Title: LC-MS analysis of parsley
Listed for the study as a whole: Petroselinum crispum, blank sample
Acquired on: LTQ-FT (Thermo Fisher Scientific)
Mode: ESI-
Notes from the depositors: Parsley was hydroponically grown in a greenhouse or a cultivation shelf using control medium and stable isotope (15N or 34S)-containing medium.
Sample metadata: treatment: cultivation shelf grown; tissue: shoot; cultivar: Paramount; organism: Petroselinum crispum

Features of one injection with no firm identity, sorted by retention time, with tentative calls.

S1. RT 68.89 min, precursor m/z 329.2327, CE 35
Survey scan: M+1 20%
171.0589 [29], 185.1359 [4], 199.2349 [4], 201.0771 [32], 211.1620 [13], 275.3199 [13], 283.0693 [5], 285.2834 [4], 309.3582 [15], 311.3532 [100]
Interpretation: Tentative composition C18H33O5-. Much of the strong signal is not assigned to this ion.

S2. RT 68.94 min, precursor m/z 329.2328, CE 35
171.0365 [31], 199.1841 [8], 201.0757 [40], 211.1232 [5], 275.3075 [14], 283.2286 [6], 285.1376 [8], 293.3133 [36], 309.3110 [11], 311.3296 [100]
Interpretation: Tentative composition C18H33O5-. Much of the strong signal is not assigned to this ion.

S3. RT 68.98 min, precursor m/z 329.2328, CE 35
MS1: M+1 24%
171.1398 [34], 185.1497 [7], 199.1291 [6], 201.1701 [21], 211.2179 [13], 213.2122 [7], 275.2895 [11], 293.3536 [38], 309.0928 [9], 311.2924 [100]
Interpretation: Tentative composition C18H33O5-. Much of the strong signal is not assigned to this ion.

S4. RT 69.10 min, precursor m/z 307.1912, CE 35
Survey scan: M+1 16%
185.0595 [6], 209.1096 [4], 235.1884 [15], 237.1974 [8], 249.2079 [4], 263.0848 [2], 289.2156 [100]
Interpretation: Tentative composition C18H27O4-. Much of the strong signal is not assigned to this ion.

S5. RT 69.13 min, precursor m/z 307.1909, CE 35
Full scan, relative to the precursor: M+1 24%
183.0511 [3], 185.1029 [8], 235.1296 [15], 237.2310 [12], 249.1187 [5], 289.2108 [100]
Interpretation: Tentative composition C18H27O4-. A better scan would help confirm this. Much of the strong signal is not assigned to this ion.

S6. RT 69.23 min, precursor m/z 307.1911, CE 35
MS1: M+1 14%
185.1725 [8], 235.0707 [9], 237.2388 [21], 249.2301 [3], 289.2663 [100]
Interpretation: Tentative composition C18H27O4-. A better scan would help confirm this. Much of the strong signal is not assigned to this ion.

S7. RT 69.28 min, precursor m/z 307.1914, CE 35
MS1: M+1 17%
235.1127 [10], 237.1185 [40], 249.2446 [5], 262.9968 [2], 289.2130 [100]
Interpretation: Tentative composition C18H27O4-. A better scan would help confirm this. Much of the strong signal is not assigned to this ion.

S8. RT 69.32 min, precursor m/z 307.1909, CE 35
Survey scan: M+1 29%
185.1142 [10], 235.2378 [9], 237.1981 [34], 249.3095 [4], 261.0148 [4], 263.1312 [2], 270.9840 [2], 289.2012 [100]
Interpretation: Tentative composition C18H27O4-. Much of the strong signal is not assigned to this ion.

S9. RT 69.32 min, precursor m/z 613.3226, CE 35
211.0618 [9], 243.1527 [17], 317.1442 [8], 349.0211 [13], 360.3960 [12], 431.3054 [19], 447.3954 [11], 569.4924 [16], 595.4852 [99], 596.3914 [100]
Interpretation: Tentative composition C31H49O12-. Much of the strong signal is not assigned to this ion. The spectrum may be mixed.

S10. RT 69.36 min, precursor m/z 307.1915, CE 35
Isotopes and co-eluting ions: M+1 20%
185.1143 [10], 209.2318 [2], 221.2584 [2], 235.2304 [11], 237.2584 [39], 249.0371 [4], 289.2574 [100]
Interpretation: Tentative composition C18H27O4-. Much of the strong signal is not assigned to this ion.

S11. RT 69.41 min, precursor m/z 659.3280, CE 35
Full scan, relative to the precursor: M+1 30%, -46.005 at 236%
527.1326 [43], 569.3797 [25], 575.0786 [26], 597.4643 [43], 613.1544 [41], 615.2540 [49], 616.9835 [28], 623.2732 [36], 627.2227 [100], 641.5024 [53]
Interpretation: Tentative composition C32H51O14-. Much of the strong signal is not assigned to this ion.

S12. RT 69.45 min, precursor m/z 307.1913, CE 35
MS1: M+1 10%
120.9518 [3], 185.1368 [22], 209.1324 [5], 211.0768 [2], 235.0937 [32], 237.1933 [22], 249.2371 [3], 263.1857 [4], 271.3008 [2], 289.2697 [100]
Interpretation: Tentative composition C18H27O4-. A better scan would help confirm this. Much of the strong signal is not assigned to this ion.

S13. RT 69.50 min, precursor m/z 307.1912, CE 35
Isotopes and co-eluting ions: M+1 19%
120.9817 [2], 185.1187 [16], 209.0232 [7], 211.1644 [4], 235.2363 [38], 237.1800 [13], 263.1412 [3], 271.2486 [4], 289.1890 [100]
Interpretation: Tentative composition C18H27O4-. Much of the strong signal is not assigned to this ion.

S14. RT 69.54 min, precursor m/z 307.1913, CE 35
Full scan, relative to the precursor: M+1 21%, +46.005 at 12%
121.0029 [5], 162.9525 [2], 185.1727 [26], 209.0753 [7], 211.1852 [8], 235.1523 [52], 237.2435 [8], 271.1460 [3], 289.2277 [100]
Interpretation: Tentative composition C18H27O4-. Much of the strong signal is not assigned to this ion.

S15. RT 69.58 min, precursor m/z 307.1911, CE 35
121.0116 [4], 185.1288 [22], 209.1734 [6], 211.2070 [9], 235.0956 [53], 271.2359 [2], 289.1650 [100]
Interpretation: Tentative composition C18H27O4-. Much of the strong signal is not assigned to this ion.

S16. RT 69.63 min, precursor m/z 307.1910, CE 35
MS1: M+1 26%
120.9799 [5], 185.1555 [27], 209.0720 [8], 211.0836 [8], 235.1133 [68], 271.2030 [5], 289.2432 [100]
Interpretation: Tentative composition C18H27O4-. Much of the strong signal is not assigned to this ion.

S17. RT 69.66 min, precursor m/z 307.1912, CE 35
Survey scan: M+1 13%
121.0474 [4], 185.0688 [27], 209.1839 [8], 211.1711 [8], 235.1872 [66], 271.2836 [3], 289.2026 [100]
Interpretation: Tentative composition C18H27O4-. Much of the strong signal is not assigned to this ion.

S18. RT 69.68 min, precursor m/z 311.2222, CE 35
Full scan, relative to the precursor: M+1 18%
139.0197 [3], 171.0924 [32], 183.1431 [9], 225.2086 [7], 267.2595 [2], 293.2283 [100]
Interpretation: Tentative composition C18H31O4-. Much of the strong signal is not assigned to this ion.

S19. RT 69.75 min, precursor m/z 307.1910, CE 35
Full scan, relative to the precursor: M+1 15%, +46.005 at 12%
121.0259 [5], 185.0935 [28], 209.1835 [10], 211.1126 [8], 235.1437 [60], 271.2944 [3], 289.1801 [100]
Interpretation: Tentative composition C18H27O4-.
Assigned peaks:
  211.1126: C15H15O- (C3H12O3 lost)
  289.1801: C18H25O3- (H2O lost)

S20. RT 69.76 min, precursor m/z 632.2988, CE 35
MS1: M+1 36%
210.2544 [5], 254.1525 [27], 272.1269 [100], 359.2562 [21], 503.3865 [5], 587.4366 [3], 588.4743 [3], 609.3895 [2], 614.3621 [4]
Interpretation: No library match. Formula: undetermined.

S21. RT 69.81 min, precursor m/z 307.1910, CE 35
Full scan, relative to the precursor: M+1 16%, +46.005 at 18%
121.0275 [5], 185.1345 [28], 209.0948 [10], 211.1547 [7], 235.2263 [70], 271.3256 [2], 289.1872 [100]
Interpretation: Tentative composition C18H27O4-. A better scan would help confirm this. Much of the strong signal is not assigned to this ion.

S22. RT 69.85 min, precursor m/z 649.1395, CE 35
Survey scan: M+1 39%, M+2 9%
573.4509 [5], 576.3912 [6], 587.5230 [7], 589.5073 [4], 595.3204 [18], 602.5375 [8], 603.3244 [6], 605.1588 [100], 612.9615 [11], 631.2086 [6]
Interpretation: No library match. Candidate ion formulas, none certain: C23H30N4O16P- (score 0.09, explains 26%).

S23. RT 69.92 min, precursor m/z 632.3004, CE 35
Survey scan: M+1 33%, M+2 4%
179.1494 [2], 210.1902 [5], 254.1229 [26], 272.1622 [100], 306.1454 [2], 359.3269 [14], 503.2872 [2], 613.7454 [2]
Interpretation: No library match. Candidate ion formulas, none certain: C32H46N3O8S- (score 0.11, explains 81%).

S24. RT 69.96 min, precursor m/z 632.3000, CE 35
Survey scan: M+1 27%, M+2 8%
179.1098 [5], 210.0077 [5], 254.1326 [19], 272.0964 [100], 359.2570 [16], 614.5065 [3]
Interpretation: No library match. Candidate ion formulas, none certain: C32H46N3O8S- (score 0.13, explains 87%).

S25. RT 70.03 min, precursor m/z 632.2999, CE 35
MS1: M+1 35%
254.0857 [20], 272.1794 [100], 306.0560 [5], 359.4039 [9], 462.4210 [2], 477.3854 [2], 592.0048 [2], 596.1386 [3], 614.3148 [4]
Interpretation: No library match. Formula: undetermined.

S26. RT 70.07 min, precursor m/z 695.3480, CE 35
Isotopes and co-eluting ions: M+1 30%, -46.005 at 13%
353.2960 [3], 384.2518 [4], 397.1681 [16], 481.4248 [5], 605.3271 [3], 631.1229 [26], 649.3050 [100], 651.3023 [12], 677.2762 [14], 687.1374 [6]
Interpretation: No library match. Candidate ion formulas, none certain: C27H60N4O10PS2- (score 0.18, explains 62%). Mass differences fit C2H6O to 649.3050.

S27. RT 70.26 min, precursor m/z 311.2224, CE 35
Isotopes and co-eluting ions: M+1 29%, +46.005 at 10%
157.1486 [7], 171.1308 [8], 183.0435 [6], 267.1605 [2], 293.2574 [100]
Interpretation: Tentative composition C18H31O4-. Much of the strong signal is not assigned to this ion.

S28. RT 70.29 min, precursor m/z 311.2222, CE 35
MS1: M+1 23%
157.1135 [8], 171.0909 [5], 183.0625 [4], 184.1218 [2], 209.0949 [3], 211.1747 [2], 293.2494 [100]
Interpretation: Ion formula C18H31O4-; adduct and structure open. A better scan would help confirm this. Much of the strong signal is not assigned to this ion.

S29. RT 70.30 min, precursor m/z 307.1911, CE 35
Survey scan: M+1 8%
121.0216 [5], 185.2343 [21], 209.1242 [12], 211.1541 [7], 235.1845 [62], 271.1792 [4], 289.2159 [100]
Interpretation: Tentative composition C18H27O4-. Much of the strong signal is not assigned to this ion.

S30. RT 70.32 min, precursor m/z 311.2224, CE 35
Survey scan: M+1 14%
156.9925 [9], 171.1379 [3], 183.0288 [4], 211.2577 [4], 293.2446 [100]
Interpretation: Tentative composition C18H31O4-. Much of the strong signal is not assigned to this ion.
